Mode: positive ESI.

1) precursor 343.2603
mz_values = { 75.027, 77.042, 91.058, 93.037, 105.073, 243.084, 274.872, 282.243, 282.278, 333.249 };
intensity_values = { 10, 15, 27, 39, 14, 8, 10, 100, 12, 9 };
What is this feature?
Best ion formula, uncertain: C18H35N2O4+. RT 40.5 min.

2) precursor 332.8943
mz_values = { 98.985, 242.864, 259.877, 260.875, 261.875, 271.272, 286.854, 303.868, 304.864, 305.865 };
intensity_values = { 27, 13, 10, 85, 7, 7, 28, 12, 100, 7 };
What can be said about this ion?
Likely inorganic or metal-containing ion. RT 40.5 min.

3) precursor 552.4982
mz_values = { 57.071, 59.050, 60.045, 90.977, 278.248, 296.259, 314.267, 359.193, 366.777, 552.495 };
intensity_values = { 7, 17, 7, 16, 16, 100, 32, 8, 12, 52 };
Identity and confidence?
Fragments with one fitting formula: 60.045 C2H6NO+, 59.050 C3H7O+. RT 40.6 min.

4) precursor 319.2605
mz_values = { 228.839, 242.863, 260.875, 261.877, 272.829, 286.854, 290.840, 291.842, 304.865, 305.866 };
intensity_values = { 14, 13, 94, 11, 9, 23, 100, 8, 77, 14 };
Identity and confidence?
No annotation. RT 40.6 min.

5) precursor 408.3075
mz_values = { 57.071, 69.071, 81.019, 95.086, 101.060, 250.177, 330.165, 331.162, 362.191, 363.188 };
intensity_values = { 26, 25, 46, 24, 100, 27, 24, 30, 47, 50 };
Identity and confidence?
Fragments with one fitting formula: 101.060 C5H9O2+, 95.086 C7H11+, 69.071 C5H9+. RT 40.8 min.

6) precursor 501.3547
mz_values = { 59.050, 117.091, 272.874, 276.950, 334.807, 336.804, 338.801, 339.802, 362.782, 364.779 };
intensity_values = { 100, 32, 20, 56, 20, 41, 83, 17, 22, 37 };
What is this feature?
Fragments with one fitting formula: 117.091 C6H13O2+. RT 40.9 min.

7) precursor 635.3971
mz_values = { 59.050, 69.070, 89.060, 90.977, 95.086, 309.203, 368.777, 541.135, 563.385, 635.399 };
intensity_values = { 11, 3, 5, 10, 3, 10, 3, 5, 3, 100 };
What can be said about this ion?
Fragments with one fitting formula: 95.086 C7H11+, 89.060 C4H9O2+, 69.070 C5H9+, 59.050 C3H7O+. RT 42.0 min.

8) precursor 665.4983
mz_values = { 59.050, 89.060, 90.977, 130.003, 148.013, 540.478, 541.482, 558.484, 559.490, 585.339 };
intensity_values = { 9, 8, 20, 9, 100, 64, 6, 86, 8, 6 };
assignment = ["C3H7O+", "", "", "", "C2H8NNaO3P+", "C34H63NNaO2+", "", "", "", ""]
Identity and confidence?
Likely formula C36H71N2O5P ([M+Na]+, ion C36H71N2NaO5P+). This ion alone may not settle the call. RT 42.2 min.

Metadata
Sample origin: Bathymodiolus gladius
MS platform: Q Exactive
Preparation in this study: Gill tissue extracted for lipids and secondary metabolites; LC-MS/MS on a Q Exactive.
This injection: material: gill tissue
Project: Bathymodiolus comp
Accession: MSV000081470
